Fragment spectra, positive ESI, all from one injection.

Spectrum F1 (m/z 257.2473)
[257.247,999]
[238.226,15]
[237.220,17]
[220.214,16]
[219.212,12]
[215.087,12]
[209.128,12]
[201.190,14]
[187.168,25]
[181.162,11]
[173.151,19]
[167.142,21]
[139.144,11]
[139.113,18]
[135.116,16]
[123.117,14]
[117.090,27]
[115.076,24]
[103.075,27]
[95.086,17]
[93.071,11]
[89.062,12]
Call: Ion formula C16H33O2+; adduct and structure open. Eluted at 68 s.

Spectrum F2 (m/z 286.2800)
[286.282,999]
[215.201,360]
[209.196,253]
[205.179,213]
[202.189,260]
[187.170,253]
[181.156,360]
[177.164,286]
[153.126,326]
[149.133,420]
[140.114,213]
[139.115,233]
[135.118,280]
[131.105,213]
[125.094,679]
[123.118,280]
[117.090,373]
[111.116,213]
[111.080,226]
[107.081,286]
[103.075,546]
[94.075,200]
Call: Ion formula probably C18H37O2+. The selected precursor is its M+1 isotope peak. Eluted at 79 s.

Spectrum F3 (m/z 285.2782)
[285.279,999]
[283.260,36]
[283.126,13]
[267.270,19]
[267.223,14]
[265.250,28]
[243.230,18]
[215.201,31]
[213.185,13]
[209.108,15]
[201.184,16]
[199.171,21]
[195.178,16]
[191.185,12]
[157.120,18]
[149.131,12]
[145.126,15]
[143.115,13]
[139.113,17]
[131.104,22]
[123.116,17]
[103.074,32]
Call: Ion formula C18H37O2+; adduct and structure open. Eluted at 79 s.

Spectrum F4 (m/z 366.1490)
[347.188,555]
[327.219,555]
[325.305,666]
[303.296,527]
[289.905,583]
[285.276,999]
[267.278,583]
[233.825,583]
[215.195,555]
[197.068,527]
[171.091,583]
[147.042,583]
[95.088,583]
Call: Ion formula probably C16H25NNaO7+. This ion alone may not settle the call. Eluted at 91 s.

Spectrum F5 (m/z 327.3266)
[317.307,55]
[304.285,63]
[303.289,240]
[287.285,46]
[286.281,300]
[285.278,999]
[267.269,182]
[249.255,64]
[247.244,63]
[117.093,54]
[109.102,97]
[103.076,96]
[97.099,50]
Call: Ion formula probably C21H43O2+. A better scan would help confirm this. (p = 0.72). Eluted at 92 s.
Fragment ions: 285.278 = C18H37O2+; 267.269 = C18H35O+; 249.255 = C18H33+; 109.102 = C8H13+; 103.076 = C5H11O2+; 97.099 = C7H13+

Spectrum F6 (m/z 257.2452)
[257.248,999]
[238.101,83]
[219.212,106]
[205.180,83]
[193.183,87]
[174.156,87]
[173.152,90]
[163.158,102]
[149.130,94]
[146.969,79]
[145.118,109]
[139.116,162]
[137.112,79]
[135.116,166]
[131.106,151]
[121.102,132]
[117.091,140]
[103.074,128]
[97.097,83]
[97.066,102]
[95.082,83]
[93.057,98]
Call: Ion formula probably C16H33O2+. Eluted at 131 s.

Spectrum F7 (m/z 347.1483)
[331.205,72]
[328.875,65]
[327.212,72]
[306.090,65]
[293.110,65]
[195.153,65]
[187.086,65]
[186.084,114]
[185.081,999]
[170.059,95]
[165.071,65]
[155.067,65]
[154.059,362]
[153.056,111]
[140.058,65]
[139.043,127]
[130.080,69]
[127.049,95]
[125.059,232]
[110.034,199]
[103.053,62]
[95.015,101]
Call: Ion formula probably C19H23O6+. A better scan would help confirm this. (p = 0.79). Eluted at 135 s.
Fragment ions: 185.081 = C9H13O4+; 165.071 = C13H9+; 125.059 = C7H9O2+; 103.053 = C8H7+

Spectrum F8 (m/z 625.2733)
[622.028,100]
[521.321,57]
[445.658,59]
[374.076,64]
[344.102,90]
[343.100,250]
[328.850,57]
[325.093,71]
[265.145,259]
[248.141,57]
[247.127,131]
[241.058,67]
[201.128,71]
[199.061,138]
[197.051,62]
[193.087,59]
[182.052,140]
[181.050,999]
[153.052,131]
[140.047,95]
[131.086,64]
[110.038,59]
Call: Ion formula probably C38H41O8+. This spectrum alone may not be enough to confirm it. (p = 0.75). Eluted at 198 s.
Fragment ions: 325.093 = C15H17O8+; 265.145 = C15H21O4+; 201.128 = C14H17O+; 199.061 = C9H11O5+; 181.050 = C9H9O4+; 131.086 = C10H11+

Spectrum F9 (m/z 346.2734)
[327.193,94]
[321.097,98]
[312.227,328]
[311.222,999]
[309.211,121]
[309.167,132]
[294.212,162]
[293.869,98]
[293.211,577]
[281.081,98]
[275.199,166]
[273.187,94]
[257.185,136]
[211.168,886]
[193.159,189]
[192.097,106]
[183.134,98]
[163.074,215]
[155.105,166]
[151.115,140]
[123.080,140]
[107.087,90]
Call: Ion formula probably C22H36NO2+. Eluted at 228 s.

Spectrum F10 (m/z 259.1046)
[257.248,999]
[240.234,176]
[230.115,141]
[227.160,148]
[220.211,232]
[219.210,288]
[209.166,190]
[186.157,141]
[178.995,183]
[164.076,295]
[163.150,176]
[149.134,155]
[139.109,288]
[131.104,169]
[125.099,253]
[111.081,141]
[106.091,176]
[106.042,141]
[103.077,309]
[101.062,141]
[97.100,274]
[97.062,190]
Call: Ion formula probably C12H16N2NaO3+. This ion alone may not settle the call. Some main peaks are unassigned, so the spectrum may be mixed. Eluted at 254 s.

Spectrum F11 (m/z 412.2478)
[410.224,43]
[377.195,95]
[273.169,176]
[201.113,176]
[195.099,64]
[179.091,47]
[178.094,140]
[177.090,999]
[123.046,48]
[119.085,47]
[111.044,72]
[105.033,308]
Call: Ion formula probably C25H34NO4+. (p = 0.53). Eluted at 315 s.
Fragment ions: 195.099 = C11H15O3+; 177.090 = C11H13O2+; 119.085 = C9H11+; 111.044 = C6H7O2+; 105.033 = C7H5O+

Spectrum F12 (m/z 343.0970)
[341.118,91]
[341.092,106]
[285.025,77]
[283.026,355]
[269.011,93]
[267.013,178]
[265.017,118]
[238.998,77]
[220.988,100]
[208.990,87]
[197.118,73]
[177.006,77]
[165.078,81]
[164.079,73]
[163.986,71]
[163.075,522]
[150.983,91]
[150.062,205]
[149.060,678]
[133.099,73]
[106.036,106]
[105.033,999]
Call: Likely calcium adduct ion: CaC16H19N2O4+. (p = 0.53). Eluted at 323 s.

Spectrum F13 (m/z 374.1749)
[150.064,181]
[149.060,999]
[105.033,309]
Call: C17H28NO8+; most likely C17H24O8 as [M+NH4]+. No structure assigned. (p = 0.80). Eluted at 323 s.
Fragment ions: 149.060 = C9H9O2+; 105.033 = C7H5O+
Possible structures for C17H24O8 [M+NH4]+ (probability): 0.46 O=C(O)COCCOCCOCCOCCOC(=O)c1ccccc1; 0.54 none of these

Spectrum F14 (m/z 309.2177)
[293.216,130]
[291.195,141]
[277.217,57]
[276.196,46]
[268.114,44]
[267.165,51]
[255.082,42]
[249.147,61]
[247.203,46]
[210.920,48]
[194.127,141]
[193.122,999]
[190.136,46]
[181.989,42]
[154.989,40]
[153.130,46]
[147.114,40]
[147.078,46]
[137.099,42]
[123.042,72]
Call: Ion formula probably C17H29N2O3+. A better scan would help confirm this. (p = 0.77). Eluted at 345 s.
Fragment ions: 249.147 = C15H21O3+; 193.122 = C12H17O2+; 147.114 = C6H15N2O2+; 123.042 = C7H7O2+

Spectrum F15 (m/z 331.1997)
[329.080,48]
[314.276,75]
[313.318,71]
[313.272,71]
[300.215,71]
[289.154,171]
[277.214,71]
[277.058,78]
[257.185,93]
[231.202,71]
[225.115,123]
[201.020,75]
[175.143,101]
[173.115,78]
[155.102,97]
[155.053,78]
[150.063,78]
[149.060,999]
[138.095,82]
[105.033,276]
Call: Ion formula probably C17H28N2NaO3+. This ion alone may not settle the call. (p = 0.75). Eluted at 348 s.
Fragment ions: 289.154 = C14H22N2NaO3+; 173.115 = C9H17O3+; 155.102 = C7H16NaO2+; 149.060 = C9H9O2+; 105.033 = C7H5O+

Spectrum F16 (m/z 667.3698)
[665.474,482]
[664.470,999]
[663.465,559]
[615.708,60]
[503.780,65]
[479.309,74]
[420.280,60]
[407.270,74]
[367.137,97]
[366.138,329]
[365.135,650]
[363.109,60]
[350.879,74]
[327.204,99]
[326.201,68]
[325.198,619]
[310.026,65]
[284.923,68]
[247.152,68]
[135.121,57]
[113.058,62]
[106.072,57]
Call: Ion formula probably C30H60NaO12S+. This ion alone may not settle the call. Some main peaks are unassigned, so the spectrum may be mixed. Eluted at 403 s.

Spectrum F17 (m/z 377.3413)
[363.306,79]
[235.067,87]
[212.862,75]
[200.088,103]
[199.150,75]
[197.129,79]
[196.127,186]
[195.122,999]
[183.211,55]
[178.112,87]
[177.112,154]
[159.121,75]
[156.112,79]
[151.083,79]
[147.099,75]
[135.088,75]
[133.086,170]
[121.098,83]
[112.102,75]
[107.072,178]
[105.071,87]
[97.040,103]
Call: Ion formula probably C23H46NaO2+. This ion alone may not settle the call. Some main peaks are unassigned, so the spectrum may be mixed. Eluted at 407 s.

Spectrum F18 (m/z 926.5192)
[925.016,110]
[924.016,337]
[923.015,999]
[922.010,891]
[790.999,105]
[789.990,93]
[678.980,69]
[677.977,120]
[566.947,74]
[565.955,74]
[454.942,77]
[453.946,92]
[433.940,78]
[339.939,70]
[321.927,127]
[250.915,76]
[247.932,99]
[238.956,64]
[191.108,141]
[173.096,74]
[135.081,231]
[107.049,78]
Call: Ion formula probably C47H76NO17+. A better scan would help confirm this. Some main peaks are unassigned, so the spectrum may be mixed. Eluted at 455 s.

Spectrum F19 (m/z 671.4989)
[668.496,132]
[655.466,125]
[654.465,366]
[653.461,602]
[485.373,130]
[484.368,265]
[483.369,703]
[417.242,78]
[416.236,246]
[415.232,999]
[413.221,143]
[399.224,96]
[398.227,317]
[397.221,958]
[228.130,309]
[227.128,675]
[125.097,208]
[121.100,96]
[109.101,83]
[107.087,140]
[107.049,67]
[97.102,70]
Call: Ion formula probably C38H71O9+. Eluted at 493 s.

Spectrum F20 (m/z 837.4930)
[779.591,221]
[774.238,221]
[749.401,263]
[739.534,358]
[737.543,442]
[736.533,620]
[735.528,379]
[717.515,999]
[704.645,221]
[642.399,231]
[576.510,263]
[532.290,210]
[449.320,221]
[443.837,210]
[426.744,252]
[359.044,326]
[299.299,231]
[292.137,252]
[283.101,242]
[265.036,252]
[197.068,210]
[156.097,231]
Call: Ion formula probably C45H71O14+. The selected precursor is its M+2 isotope peak. Eluted at 504 s.

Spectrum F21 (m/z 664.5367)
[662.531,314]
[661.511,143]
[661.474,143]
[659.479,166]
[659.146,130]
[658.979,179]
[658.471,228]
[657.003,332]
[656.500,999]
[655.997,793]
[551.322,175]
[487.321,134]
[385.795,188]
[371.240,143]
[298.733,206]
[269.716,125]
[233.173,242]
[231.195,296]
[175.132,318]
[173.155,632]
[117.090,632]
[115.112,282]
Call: Ion formula probably C36H74NO9+. A better scan would help confirm this. Eluted at 553 s.

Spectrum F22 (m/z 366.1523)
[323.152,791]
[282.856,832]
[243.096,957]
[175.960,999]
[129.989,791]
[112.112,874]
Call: Ion formula probably C16H25NNaO7+. This ion alone may not settle the call. Eluted at 570 s.

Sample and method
Source: Homo sapiens
Instrument: maXis
Material: skin swab
Project: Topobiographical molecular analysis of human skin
